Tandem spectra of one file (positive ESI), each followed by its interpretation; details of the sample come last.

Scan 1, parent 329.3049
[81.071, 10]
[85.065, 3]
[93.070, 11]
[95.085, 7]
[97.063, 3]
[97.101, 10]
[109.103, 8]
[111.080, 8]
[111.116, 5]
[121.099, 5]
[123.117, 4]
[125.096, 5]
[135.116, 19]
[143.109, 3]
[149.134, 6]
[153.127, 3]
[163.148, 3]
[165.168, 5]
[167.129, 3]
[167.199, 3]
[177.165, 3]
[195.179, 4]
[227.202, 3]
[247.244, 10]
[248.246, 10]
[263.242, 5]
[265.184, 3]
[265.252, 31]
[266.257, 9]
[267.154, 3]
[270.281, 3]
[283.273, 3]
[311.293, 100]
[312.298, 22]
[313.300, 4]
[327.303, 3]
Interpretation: The ion is C20H41O3+. This ion alone may not settle the call. Retention time: 10.1 min.

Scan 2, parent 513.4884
[85.101, 21] C6H13+
[87.045, 8] C4H7O2+
[95.085, 20] C7H11+
[97.097, 6]
[109.101, 14] C8H13+
[123.091, 6]
[161.131, 6]
[186.079, 5]
[191.159, 6]
[199.109, 7]
[212.123, 5]
[213.114, 6]
[229.219, 6]
[239.201, 6] C15H27O2+
[239.238, 100] C16H31O+
[240.241, 14]
[257.248, 67] C16H33O2+
[258.250, 9]
[275.241, 10]
[276.262, 8]
[298.286, 8]
[317.240, 5]
[325.222, 8]
[331.652, 7]
[346.202, 6]
[352.293, 6]
[370.318, 6]
[385.768, 5]
[403.675, 8]
[408.178, 6]
[411.341, 6]
[443.281, 6]
[492.401, 7]
[510.327, 6]
[510.413, 11]
[511.411, 8]
Interpretation: Tentative composition C32H65O4+. Estimated probability 0.83. Retention time: 10.1 min.

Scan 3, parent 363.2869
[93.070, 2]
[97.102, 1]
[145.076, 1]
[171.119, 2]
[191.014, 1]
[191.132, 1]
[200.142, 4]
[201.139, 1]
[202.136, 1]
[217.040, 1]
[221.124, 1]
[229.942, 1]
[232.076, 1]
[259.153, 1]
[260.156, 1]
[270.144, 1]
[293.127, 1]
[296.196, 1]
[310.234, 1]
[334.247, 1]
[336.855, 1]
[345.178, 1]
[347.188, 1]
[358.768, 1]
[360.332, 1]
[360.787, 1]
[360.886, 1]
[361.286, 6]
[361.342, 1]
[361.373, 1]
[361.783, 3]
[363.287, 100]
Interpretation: The ion is C21H40NaO3+. This ion alone may not settle the call. Retention time: 10.1 min.

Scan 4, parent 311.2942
[83.085, 12] C6H11+
[95.086, 8] C7H11+
[97.064, 7] C6H9O+
[97.100, 16] C7H13+
[101.061, 13]
[107.086, 9] C8H11+
[109.099, 15]
[111.115, 8]
[121.103, 27]
[125.099, 7]
[126.105, 9]
[135.117, 14] C10H15+
[139.119, 11]
[143.103, 7]
[149.134, 28]
[151.142, 7]
[153.126, 11]
[157.122, 16] C9H17O2+
[161.129, 7]
[163.147, 9]
[165.168, 7]
[169.161, 10]
[185.153, 11]
[191.179, 9]
[205.192, 8]
[211.237, 7]
[221.231, 6]
[226.258, 10]
[247.242, 88] C18H31+ (loss of C2H8O2)
[248.243, 14]
[265.216, 8]
[265.253, 80] C18H33O+ (loss of C2H6O)
[266.257, 6]
[270.283, 11]
[302.688, 7]
[311.294, 100] precursor
Interpretation: C20H39O2+; most likely C20H38O2 as [M+H]+. No structure assigned. Class: Fatty Acyls. Estimated probability 0.79. Retention time: 10.1 min.

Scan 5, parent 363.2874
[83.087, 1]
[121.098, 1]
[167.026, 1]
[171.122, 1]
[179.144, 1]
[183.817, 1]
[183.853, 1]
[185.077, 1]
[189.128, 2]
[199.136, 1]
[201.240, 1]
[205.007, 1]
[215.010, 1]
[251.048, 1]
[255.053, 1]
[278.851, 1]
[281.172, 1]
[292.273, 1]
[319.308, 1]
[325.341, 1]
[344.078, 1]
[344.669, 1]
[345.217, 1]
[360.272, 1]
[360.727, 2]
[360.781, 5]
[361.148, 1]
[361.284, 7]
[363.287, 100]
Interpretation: The ion is C21H40NaO3+. This ion alone may not settle the call. Retention time: 10.1 min.

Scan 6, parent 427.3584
[119.086, 14] C9H11+
[121.103, 12]
[131.086, 7] C10H11+
[133.100, 7]
[145.100, 7]
[147.118, 11] C11H15+
[149.132, 10] C11H17+
[159.118, 9]
[161.133, 14] C12H17+
[163.146, 10]
[173.134, 9]
[175.150, 17]
[177.164, 6] C13H21+
[187.148, 14] C14H19+
[189.164, 17] C14H21+
[193.156, 23]
[194.161, 6]
[201.164, 26] C15H21+
[203.180, 14] C15H23+
[205.161, 6]
[215.179, 54] C16H23+
[217.158, 7] C15H21O+
[219.178, 6]
[225.163, 5]
[233.190, 7] C16H25O+
[243.209, 8]
[245.188, 8]
[255.206, 6]
[379.251, 5]
[391.337, 17] C29H43+ (loss of 2 H2O)
[407.330, 28]
[409.347, 40] C29H45O+ (loss of H2O)
[410.352, 8]
[425.257, 8]
[425.340, 29]
[427.359, 100] precursor
Interpretation: C29H47O2+; most likely C29H46O2 as [M+H]+. No structure assigned. Estimated probability 0.74. Retention time: 10.1 min.

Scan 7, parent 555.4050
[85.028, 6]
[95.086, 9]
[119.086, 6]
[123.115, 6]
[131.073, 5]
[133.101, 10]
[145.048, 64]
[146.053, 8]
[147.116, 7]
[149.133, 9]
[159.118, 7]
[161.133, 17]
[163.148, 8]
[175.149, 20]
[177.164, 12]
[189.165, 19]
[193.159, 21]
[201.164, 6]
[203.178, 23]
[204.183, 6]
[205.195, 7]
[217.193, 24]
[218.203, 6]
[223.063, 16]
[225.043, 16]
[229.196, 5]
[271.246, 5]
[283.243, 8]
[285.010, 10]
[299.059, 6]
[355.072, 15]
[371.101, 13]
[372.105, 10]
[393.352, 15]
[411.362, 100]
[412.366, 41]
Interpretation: Neutral losses: C6H10O5 to 393.352. Small ions: 163.148 C12H19+, 161.133 C12H17+, 147.116 C11H15+, 133.101 C10H13+, 119.086 C9H11+, 95.086 C7H11+, 85.028 C4H5O2+. Retention time: 10.2 min.

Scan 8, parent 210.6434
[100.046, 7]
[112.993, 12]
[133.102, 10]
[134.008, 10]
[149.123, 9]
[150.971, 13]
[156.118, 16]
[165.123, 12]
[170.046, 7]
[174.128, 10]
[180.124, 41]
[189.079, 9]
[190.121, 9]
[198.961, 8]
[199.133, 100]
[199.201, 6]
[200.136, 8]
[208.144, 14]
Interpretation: No annotation. Retention time: 10.2 min.

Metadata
Organism or sample type: Mus musculus
Acquired on: Bruker impact HD (Q-TOF)
Material: cecum
Time: embryonic day 17.5
Project: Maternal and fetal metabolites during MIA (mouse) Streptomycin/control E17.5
Keywords: microbiome, fetomaternal, pregnancy, antibiotics
